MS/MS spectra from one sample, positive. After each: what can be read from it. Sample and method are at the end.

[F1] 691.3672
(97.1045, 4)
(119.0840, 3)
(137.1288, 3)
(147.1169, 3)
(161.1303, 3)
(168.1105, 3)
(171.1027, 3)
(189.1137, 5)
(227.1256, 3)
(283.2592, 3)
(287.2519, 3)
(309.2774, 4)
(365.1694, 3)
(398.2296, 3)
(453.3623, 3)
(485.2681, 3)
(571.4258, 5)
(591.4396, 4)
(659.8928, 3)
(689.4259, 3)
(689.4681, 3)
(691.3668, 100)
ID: Tentative composition C35H56NaO12+. A better scan would help confirm this. It comes off at 6.9 min.

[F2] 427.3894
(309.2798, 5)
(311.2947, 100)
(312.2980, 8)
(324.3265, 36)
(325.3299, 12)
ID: Tentatively carboxymethyl-dimethyl-[3-(octadecanoylamino)propyl]azanium, CCCCCCCCCCCCCCCCCC(=O)NCCC[N+](C)(C)CC(=O)[O-] or a related isomer (C25H50N2O3, [M+H]+). It comes off at 6.9 min.
Chance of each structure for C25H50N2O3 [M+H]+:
- 53% carboxymethyl-dimethyl-[3-(octadecanoylamino)propyl]azanium, CCCCCCCCCCCCCCCCCC(=O)NCCC[N+](C)(C)CC(=O)[O-]
- 47% none of these
Fragment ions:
- 324.3265 = C21H42NO+
- 311.2947 = C20H39O2+
- 309.2798 = C20H37O2+

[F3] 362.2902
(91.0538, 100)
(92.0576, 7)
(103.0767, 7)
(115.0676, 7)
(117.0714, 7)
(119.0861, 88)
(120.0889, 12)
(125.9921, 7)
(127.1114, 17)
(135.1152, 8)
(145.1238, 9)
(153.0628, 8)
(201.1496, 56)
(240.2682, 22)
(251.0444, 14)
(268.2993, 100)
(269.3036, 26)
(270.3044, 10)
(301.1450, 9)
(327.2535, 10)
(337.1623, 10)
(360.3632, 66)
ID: Tentative composition C19H40NO5+. It comes off at 6.9 min.
Fragment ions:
- 327.2535 = C19H35O4+ (H2O + NH3 lost)
- 240.2682 = C16H34N+
- 201.1496 = C11H21O3+
- 127.1114 = C8H15O+
- 119.0861 = C9H11+
- 91.0538 = C7H7+

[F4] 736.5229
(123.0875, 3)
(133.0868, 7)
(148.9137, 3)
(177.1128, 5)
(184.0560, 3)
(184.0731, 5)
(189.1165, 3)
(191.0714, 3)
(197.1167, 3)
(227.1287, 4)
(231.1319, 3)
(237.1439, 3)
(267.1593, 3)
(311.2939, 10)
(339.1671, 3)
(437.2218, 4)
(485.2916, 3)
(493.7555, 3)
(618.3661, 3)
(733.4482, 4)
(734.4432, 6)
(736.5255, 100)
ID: Tentative composition C42H75NO7P+. A better scan would help confirm this. It comes off at 7.0 min.

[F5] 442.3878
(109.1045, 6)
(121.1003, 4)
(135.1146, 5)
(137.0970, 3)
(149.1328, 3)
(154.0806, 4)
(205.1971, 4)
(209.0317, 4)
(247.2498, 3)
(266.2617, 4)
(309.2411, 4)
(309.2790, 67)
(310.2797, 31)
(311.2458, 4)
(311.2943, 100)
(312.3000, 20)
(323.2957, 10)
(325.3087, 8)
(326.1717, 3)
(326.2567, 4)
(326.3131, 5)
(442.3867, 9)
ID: Composition C26H52NO4+; not identified further. A better scan would help confirm this. It comes off at 7.0 min.
Chance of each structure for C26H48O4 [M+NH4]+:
- 12% 2-[(2S,6S)-2,6-dihydroxyhenicosyl]-2,3-dihydropyran-6-one, CCCCCCCCCCCCCCCC(O)CCCC(O)CC1CC=CC(=O)O1
- 6% 2-[(4R,6S)-4,6-dihydroxyhenicosyl]-2,3-dihydropyran-6-one, CCCCCCCCCCCCCCCC(O)CC(O)CCCC1CC=CC(=O)O1
- 5% 9-acetyloxytetracos-13-enoic acid, CCCCCCCCCCC=CCCCC(CCCCCCCC(=O)O)OC(C)=O
- 3% 3-[(Z)-tetradec-7-enoyl]oxydodecanoic acid, CCCCCCC=CCCCCCC(=O)OC(CCCCCCCCC)CC(=O)O
- 74% none of these
Fragment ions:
- 442.3867 = C26H52NO4+ precursor
- 325.3087 = C21H41O2+
- 323.2957 = C21H39O2+
- 311.2943 = C20H39O2+
- 309.2790 = C20H37O2+

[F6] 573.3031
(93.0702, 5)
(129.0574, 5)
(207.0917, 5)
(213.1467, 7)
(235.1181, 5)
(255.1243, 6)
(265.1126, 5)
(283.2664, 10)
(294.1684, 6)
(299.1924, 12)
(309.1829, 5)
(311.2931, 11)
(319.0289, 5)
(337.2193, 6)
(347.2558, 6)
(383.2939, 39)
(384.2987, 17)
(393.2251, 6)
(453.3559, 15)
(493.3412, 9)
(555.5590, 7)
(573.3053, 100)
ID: Fragments with one fitting formula: 93.0702 C7H9+. It comes off at 7.2 min.

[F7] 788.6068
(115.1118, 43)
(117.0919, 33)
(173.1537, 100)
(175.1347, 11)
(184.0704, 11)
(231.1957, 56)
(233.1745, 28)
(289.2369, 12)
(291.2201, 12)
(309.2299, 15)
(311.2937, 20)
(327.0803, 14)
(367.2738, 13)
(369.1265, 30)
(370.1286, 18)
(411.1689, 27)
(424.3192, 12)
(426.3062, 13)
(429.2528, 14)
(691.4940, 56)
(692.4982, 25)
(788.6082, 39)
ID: Tentative composition C40H86NO13+. A better scan would help confirm this. It comes off at 7.2 min.
Chance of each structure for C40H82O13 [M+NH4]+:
- 11% CCCCOCC(C)OCC(C)OCC(C)OCC(C)OCC(C)OCC(C)OCC(C)OCC(C)OCC(C)OCC(C)OCC(C)OCC(C)O
- 89% none of these
Fragment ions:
- 788.6082 = C40H86NO13+ precursor
- 426.3062 = C20H44NO8+
- 424.3192 = C28H42NO2+
- 367.2738 = C21H37NO4+•
- 311.2937 = C20H39O2+
- 309.2299 = C18H31NO3+•
- 291.2201 = C18H29NO2+•
- 289.2369 = C16H33O4+
- 233.1745 = C12H25O4+
- 231.1957 = C13H27O3+
- 175.1347 = C12H17N+•
- 173.1537 = C10H21O2+
- 117.0919 = C6H13O2+
- 115.1118 = C7H15O+

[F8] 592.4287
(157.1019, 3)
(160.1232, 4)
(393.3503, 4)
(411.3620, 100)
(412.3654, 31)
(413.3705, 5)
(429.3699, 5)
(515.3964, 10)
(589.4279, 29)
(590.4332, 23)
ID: Tentative composition C35H59O7+. What was isolated is the M+1 isotope of that ion. It comes off at 7.2 min.

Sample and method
Organism or sample type: Homo sapiens
Instrument: maXis
Side: Right
Treatment: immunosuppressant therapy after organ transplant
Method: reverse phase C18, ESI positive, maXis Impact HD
Clinical group: transplant recipients, chronic illness
Time: clinic visit
Extract: methanol 100%
Material: hand skin swab
Dataset: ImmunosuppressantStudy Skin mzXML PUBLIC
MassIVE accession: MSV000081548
